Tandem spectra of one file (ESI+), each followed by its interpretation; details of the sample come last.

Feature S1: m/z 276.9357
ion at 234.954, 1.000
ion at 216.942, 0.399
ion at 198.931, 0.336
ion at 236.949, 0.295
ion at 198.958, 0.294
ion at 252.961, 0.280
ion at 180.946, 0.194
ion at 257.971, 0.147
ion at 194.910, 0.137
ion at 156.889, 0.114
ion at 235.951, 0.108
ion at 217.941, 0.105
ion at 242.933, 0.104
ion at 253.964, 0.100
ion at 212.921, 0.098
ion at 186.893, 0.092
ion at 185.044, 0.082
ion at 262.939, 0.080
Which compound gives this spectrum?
Reads as inorganic or metal-containing ion. Confidence 0.80. tR 7.5 min.

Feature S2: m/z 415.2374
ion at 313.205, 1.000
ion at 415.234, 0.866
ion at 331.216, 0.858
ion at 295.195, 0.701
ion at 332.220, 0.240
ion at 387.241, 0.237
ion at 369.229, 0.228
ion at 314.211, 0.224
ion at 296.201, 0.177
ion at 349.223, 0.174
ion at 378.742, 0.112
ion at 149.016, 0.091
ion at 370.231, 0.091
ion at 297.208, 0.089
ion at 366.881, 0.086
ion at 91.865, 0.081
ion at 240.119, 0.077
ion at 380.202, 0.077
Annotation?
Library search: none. Ranked ion formulas (unconfirmed): C19H35N4O4S+, score 0.24. Losses from the precursor: CO to 387.241. tR 9.0 min.

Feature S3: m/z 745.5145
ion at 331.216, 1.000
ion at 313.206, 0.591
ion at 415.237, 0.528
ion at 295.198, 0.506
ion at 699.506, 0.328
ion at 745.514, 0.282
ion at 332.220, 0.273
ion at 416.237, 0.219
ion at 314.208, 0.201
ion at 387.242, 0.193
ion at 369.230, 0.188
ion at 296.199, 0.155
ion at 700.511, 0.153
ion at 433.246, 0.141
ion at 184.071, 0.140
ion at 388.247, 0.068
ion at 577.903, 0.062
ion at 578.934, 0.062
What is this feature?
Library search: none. Ranked ion formulas (unconfirmed): C46H69N2O6+, score 0.15. Losses from the precursor: CH2O2 to 699.506. tR 9.1 min.

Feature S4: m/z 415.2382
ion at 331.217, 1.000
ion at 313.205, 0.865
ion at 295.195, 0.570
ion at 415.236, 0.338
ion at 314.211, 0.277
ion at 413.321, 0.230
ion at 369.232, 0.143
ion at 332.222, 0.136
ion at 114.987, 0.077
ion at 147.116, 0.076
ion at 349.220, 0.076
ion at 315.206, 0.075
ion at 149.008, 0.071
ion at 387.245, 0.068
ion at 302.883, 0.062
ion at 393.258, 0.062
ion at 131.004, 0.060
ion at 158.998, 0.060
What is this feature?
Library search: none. Ranked ion formulas (unconfirmed): C19H35N4O4S+, score 0.13. Losses from the precursor: CH2O2 to 369.232. tR 9.3 min.

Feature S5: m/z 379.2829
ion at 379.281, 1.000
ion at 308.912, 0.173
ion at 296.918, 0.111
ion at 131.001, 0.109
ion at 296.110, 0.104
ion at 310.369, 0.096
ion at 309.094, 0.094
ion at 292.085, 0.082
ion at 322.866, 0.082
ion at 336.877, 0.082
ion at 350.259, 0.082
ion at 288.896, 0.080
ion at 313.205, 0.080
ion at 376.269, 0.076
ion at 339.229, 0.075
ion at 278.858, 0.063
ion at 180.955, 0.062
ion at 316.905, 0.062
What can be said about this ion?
Best ion formula, uncertain: C21H40NaO4+. Another ion of the same compound would help confirm this. tR 9.4 min.

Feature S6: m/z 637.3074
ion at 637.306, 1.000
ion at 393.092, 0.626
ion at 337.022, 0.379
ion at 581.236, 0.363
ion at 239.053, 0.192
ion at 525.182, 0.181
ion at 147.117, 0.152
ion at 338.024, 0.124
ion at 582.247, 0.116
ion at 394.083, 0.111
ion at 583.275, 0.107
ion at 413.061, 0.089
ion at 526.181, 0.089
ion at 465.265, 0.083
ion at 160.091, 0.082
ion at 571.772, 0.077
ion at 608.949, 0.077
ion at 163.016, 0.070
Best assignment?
Best ion formula, uncertain: C33H51O8P2+. tR 9.6 min.

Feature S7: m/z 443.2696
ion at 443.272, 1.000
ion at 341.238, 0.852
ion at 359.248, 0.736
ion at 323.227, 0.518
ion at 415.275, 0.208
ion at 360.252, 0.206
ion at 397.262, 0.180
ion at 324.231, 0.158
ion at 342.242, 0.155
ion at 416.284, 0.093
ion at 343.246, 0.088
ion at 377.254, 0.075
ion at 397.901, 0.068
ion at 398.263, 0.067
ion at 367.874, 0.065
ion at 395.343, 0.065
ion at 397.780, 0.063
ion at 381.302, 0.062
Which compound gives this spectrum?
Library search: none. Ranked ion formulas (unconfirmed): C21H39N4O4S+, score 0.13. Losses from the precursor: CO to 415.275, CH2O2 to 397.262. tR 10.0 min.

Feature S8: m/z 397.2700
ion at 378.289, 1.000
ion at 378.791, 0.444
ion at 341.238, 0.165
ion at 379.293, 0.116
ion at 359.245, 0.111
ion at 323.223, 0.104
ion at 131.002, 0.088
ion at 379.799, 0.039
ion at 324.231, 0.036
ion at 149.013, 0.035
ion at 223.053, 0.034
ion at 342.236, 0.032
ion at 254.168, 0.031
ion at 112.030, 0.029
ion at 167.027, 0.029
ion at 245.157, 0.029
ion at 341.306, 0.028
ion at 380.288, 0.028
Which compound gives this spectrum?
Best ion formula, uncertain: C21H42KO4+. Another ion of the same compound would help confirm this. Much of the strong signal is not assigned to this ion. tR 10.2 min.

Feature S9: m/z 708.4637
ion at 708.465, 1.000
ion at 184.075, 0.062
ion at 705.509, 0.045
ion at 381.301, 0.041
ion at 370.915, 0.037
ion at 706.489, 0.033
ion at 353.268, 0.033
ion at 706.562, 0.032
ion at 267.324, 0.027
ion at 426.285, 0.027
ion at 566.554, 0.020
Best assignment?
Best ion formula, uncertain: C39H67NO8P+. A better scan would help confirm this. tR 10.4 min.

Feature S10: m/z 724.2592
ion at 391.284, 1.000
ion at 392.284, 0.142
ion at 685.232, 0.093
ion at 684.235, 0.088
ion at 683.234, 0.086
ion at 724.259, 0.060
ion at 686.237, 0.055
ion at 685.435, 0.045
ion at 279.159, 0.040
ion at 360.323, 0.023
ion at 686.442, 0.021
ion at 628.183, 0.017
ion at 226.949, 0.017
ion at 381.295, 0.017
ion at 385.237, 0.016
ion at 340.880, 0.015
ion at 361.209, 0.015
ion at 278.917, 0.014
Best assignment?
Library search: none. Ranked ion formulas (unconfirmed): C30H47NO17P+, score 0.09. tR 11.1 min.

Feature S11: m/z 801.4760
ion at 801.475, 1.000 C43H70NaO12+ precursor
ion at 413.271, 0.171
ion at 603.331, 0.049 C28H52NaO12+
ion at 184.070, 0.045
ion at 576.799, 0.043
ion at 419.253, 0.038 C26H36NaO3+
ion at 799.584, 0.035
ion at 494.565, 0.034
ion at 735.530, 0.034
ion at 414.268, 0.033
ion at 798.502, 0.033
ion at 451.322, 0.031
ion at 739.480, 0.023 C42H68NaO9+ (CH2O3 lost)
ion at 734.744, 0.022
ion at 221.120, 0.021
ion at 797.618, 0.021
ion at 405.220, 0.021
ion at 406.228, 0.021
Which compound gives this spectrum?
Tentatively Trinactin, CCC1CC2CCC(O2)C(C)C(=O)OC(CC)CC2CCC(O2)C(C)C(=O)OC(CC)CC2CCC(O2)C(C)C(=O)OC(C)CC2CCC(O2)C(C)C(=O)O1 (C43H70O12, [M+Na]+). Confidence 0.70. tR 11.3 min.

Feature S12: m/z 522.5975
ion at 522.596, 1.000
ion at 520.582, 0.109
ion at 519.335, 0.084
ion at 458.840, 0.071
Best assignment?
Ion formula C36H76N+; adduct and structure open. tR 11.3 min.

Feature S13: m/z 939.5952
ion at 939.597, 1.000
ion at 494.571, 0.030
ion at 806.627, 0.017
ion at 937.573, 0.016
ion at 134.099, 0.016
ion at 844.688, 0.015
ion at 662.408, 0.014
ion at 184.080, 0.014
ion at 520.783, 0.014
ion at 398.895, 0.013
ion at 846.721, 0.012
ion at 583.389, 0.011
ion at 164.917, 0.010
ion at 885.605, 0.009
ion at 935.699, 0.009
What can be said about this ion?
Best ion formula, uncertain: C56H84NaO10+. A better scan would help confirm this. tR 11.5 min.

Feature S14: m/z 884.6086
ion at 494.567, 1.000 C34H72N+
ion at 884.610, 0.929 C46H87NNaO13+ precursor
ion at 495.572, 0.369
ion at 466.532, 0.050 C32H68N+
ion at 496.574, 0.049
ion at 568.786, 0.046
ion at 492.553, 0.032
ion at 882.656, 0.030
What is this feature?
Likely the lipid Hex2Cer 34:1;O2 (C46H87NO13, [M+Na]+). A better scan would help confirm this. Confidence 0.72. tR 11.5 min.

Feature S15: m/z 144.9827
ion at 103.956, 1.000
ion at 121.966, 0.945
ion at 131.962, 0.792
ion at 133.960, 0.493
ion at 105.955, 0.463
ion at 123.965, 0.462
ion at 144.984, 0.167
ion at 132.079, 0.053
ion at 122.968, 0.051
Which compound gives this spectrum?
Reads as inorganic or metal-containing ion. Confidence 0.80. tR 11.9 min.

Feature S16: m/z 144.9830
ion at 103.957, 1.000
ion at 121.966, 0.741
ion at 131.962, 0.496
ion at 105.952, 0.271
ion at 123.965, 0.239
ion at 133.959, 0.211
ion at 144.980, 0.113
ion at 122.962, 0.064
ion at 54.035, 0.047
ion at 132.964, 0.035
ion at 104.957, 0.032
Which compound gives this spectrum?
Reads as inorganic or metal-containing ion. Confidence 0.80. tR 12.1 min.

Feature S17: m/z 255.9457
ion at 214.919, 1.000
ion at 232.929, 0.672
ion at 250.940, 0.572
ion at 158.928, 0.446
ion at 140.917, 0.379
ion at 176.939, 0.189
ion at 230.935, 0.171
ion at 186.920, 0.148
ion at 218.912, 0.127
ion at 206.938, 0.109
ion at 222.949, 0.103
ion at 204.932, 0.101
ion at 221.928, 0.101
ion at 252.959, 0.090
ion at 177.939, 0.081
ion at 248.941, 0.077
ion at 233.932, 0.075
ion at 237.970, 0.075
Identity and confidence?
Reads as inorganic or metal-containing ion. Confidence 0.80. tR 12.7 min.

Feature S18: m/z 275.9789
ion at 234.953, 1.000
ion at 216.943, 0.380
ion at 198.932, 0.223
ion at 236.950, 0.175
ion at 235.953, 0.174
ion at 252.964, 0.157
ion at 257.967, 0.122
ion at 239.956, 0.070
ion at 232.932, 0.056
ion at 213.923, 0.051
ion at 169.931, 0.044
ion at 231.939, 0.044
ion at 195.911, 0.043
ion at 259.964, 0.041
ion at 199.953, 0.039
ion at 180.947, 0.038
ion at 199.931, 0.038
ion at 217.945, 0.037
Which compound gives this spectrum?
Reads as inorganic or metal-containing ion. Confidence 0.80. tR 12.9 min.

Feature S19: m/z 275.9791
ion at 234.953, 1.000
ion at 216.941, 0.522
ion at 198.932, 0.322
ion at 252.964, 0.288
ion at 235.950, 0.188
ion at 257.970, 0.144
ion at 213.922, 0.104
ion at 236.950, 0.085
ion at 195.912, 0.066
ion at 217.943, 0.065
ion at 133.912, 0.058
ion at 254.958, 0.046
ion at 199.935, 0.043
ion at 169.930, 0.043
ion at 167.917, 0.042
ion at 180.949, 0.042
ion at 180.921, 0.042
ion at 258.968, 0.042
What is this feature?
Reads as inorganic or metal-containing ion. Confidence 0.80. tR 13.0 min.

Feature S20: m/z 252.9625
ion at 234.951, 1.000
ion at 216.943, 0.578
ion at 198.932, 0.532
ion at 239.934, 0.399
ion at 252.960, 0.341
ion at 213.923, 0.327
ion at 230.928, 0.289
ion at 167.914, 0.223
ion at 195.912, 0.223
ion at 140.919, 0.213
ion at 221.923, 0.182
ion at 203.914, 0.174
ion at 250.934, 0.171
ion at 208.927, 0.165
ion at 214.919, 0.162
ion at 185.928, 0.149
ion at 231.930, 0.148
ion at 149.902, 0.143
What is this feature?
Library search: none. Formula: undetermined. Losses from the precursor: H2O to 234.951, CH5N to 221.923, 2 H2O to 216.943, 3 H2O to 198.932. tR 13.1 min.

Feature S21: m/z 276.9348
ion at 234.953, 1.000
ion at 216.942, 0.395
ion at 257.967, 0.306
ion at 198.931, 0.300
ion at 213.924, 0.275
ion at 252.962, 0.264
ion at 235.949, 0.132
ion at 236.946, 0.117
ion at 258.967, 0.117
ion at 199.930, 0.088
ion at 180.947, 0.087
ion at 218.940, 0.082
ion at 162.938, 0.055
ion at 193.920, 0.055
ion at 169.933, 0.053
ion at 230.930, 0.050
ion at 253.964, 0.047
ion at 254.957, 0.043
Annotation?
Reads as inorganic or metal-containing ion. Confidence 0.80. tR 13.2 min.

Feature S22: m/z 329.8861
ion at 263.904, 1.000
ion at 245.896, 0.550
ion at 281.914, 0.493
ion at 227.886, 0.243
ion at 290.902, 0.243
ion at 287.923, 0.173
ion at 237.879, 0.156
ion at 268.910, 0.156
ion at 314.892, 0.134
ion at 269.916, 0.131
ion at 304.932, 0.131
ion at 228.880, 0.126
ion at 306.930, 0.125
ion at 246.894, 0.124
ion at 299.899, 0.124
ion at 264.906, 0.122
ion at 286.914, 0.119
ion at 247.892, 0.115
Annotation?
Reads as inorganic or metal-containing ion. Confidence 0.80. tR 13.2 min.

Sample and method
Acquired on: maXis
Preparation in this study: Tooth scrapings extracted with 2:1:1 methanol-acetonitrile-water, sonicated, dried, redissolved in 80% methanol; UPLC Kinetex C18, maXis Q-TOF, positive ESI, m/z 50-2000, data-dependent MS/MS.
Time: month 3 (visit 3)
Method: C18 reversed-phase UPLC, maXis Q-TOF, positive ESI
Clinical group: chronic periodontitis
Data set: Periodontitis
Tags: periodontitis
MassIVE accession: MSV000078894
